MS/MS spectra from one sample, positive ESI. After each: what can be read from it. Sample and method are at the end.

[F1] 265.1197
+++, over 33%: [130.0496 [C5H8NO3+]]
++, 8 to 33%: [203.0305,161.0620,147.0748,131.0572,129.0652 [C5H9N2O2+],91.0542 [C7H7+ benzyl/tropylium],84.0444 [C4H6NO+]]
+, up to 8%: [249.7984,248.0979,247.0993,239.9977,219.1121 [C12H15N2O2+],200.9962,162.9458,162.0879,160.0788,148.0609 [C5H10NO4+],136.0734,132.0538,103.0518,83.0582]
ID: [M+H]+ of C13H16N2O4, probably Phenylacetylglutamine, NC(=O)CCC(NC(=O)Cc1ccccc1)C(=O)O. Confidence 0.88. Retention 146 s.
Chance of each structure for C13H16N2O4 [M+H]+: 0.88 Phenylacetylglutamine, NC(=O)CCC(NC(=O)Cc1ccccc1)C(=O)O | 0.12 none of these

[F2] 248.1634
+++, over 33%: [248.1630 [C15H22NO2+ (precursor)],233.1395 [C14H19NO2+•]]
++, 8 to 33%: [215.1309 [C14H17NO+•],187.0967,186.0905 [C12H12NO+]]
+, up to 8%: [246.1651,234.1413,226.1003,216.1316,214.1208,202.1111,200.7795,198.0329,179.0089,163.9767,147.1113,130.0758,115.0531 [C9H7+],87.0255,86.0974,85.0249,79.0478]
ID: Tentative composition C15H22NO2+. Confidence 0.87. Retention 147 s.

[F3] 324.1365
+++, over 33%: [324.1374 [C15H22N3O3S+ (precursor)]]
++, 8 to 33%: [307.1101 [C15H19N2O3S+],189.0693 [C7H13N2O2S+],175.0858 [C10H11N2O+],174.0594,160.0409,151.0849,132.0802 [C9H10N+],128.0531 [C6H10NS+],106.0645 [C7H8N+]]
+, up to 8%: [308.0938,289.1010 [C15H17N2O2S+],280.1590,263.0857 [C13H15N2O2S+],261.1063 [C14H17N2OS+],254.1430 [C13H22N2OS+•],250.0881 [C13H16NO2S+],216.0814,147.0911 [C9H11N2+],134.0598 [C8H8NO+],130.0648 [C9H8N+],114.0401]
ID: [M+H]+ of C15H21N3O3S; best candidate, uncertain: CC1(C)SC(CNC(=O)C(N)c2ccccc2)NC1C(=O)O. Confidence 0.67. Retention 148 s.
Chance of each structure for C15H21N3O3S [M+H]+: 0.67 CC1(C)SC(CNC(=O)C(N)c2ccccc2)NC1C(=O)O | 0.33 none of these

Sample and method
Species: Homo sapiens
Instrument: maXis
Study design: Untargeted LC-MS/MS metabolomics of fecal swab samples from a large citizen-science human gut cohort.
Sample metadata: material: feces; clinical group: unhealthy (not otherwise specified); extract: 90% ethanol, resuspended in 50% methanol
Study: AmericanGut3K dataset
Keywords: Fecal
